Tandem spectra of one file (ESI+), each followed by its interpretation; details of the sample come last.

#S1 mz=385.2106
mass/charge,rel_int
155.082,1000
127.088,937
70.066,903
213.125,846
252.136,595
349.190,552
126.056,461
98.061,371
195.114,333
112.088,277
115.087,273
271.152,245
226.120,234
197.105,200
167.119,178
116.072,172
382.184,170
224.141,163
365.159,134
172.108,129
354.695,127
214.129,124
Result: Mass differences fit 2 H2O to 349.190. Low-mass fragments fit 167.119 C9H15N2O+, 127.088 C6H11N2O+, 116.072 C5H10NO2+, 115.087 C5H11N2O+, 98.061 C5H8NO+, 70.066 C4H8N+. Commonly read as 70.066 (proline immonium), though other structures fit. Formula candidates: C22H29N2O4+ 0.47. Observed at 2.8 min.

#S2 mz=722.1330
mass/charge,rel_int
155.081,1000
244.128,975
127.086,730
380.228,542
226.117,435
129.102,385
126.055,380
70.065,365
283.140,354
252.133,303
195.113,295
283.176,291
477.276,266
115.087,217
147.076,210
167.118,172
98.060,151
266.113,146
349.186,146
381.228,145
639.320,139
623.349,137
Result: Low-mass fragments fit 147.076 C5H11N2O3+, 115.087 C5H11N2O+, 70.065 C4H8N+. Commonly read as 70.065 (proline immonium), though other structures fit. Observed at 2.9 min.

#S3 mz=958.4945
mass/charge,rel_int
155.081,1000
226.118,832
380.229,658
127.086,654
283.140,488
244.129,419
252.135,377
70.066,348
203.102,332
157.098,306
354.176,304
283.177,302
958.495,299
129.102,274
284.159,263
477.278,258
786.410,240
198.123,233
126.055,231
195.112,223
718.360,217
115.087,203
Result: Low-mass fragments fit 115.087 C5H11N2O+, 70.066 C4H8N+. Commonly read as 70.066 (proline immonium), though other structures fit. Observed at 3.0 min.

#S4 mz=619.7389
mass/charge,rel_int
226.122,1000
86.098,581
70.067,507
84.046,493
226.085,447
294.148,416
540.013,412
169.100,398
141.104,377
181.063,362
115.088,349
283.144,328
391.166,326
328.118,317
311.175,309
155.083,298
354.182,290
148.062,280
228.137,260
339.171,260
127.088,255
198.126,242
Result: Low-mass fragments fit 127.088 C6H11N2O+, 115.088 C5H11N2O+, 86.098 C5H12N+. Commonly read as 86.098 (leucine or isoleucine immonium), though other structures fit. Observed at 3.0 min.

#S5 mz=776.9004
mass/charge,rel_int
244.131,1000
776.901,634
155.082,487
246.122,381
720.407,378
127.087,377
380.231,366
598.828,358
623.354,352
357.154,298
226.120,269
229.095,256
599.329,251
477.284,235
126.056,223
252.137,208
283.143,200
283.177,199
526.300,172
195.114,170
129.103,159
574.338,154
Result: Low-mass fragments fit 129.103 C6H13N2O+. Observed at 2.8 min.

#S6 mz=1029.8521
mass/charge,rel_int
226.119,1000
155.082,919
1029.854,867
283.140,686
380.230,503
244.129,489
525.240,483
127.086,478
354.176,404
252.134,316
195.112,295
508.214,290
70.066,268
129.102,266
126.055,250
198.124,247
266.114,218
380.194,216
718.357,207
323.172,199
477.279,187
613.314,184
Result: Low-mass fragments fit 70.066 C4H8N+. Commonly read as 70.066 (proline immonium), though other structures fit. Observed at 3.0 min.

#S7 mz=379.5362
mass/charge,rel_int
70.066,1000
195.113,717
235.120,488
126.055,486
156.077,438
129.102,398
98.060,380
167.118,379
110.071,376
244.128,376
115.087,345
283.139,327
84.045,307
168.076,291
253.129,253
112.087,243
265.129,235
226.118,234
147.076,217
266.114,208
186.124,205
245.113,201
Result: Low-mass fragments fit 147.076 C5H11N2O3+, 115.087 C5H11N2O+, 84.045 C4H6NO+, 70.066 C4H8N+. Commonly read as 84.045 (glutamate or glutamine fragment), 70.066 (proline immonium), though other structures fit. Observed at 2.4 min.

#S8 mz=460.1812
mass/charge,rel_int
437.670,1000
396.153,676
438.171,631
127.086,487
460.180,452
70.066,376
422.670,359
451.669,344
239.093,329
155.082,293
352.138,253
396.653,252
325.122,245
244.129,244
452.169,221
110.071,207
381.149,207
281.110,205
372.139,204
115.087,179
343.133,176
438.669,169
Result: Low-mass fragments fit 115.087 C5H11N2O+, 70.066 C4H8N+. Commonly read as 70.066 (proline immonium), though other structures fit. Observed at 2.4 min.

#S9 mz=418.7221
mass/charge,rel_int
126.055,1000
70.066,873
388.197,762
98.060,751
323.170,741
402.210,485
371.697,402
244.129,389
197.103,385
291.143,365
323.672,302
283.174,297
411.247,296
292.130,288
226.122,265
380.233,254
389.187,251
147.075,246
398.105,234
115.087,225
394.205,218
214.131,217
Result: Low-mass fragments fit 115.087 C5H11N2O+, 70.066 C4H8N+. Commonly read as 70.066 (proline immonium), though other structures fit. Observed at 2.0 min.

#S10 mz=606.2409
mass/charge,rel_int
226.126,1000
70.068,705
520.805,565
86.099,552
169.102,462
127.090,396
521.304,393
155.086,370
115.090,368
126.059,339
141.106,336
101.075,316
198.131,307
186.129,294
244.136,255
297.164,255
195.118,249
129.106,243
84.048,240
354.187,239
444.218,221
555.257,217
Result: Low-mass fragments fit 169.102 C13H13+, 155.086 C12H11+. Observed at 3.1 min.

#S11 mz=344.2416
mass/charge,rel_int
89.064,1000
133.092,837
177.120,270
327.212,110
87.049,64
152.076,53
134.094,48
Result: Best ion formula, uncertain: C18H34NO5+. This spectrum alone may not be enough to confirm it. Some main peaks are unassigned, so the spectrum may be mixed. Observed at 3.0 min.

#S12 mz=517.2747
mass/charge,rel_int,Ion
244.129,1000,C10H18N3O4+
244.165,945,C11H22N3O3+
155.081,680,C7H11N2O2+
127.087,630,C6H11N2O+
129.102,554,C6H13N2O+
341.181,325,C15H25N4O5+
147.076,283,C5H11N2O3+
283.176,281,C13H23N4O3+
147.113,279,C6H15N2O2+
205.097,276,C11H13N2O2+
253.118,268,
70.066,266,C4H8N+
380.226,256,
226.119,248,C10H16N3O3+
517.275,237,C25H37N6O6+ (precursor)
226.154,188,C11H20N3O2+
331.197,178,C14H27N4O5+
126.055,174,C6H8NO2+
186.123,165,C8H16N3O2+
235.108,162,C12H15N2O3+
156.082,156,
252.133,142,
Result: Best ion formula, uncertain: C25H37N6O6+. Estimated probability 0.68. Observed at 2.3 min.
Candidates for C25H36N6O6 [M+H]+, with the chance of each: NCCCCC(NC(=O)C1CCCN1C(=O)C(CO)NC(=O)C(N)Cc1c[nH]c2ccccc12)C(=O)O (in silico) (0.09); NCCCCC(NC(=O)C1CCCN1C(=O)C(Cc1c[nH]c2ccccc12)NC(=O)C(N)CO)C(=O)O (in silico) (0.03); none of these (0.88)

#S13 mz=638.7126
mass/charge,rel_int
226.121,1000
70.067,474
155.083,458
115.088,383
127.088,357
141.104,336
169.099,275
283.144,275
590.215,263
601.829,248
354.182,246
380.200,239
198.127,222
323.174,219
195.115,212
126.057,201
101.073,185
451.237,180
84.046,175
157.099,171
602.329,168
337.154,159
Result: Low-mass fragments fit 115.088 C5H11N2O+, 84.046 C4H6NO+. Commonly read as 84.046 (glutamate or glutamine fragment), though other structures fit. Observed at 3.0 min.

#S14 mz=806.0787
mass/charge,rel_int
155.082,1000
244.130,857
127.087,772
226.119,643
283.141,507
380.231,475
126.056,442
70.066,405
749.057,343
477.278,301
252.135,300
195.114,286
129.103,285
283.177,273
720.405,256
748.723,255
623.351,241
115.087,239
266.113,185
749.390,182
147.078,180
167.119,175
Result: Low-mass fragments fit 167.119 C9H15N2O+, 115.087 C5H11N2O+, 70.066 C4H8N+. Commonly read as 70.066 (proline immonium), though other structures fit. Observed at 2.8 min.

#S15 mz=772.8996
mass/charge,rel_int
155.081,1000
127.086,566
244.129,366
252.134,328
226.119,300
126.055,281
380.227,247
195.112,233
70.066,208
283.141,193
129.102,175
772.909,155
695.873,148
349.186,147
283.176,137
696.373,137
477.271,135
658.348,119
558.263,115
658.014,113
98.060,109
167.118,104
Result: Low-mass fragments fit 70.066 C4H8N+. Commonly read as 70.066 (proline immonium), though other structures fit. Observed at 2.9 min.

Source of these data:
Organism or sample type: Homo sapiens
Mass spectrometer: maXis
Study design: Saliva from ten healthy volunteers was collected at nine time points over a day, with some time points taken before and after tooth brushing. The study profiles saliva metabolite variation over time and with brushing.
Time: time point 4
Material: saliva
Extract: methanol
Dataset: SEED - Saliva Metabolomics
Repository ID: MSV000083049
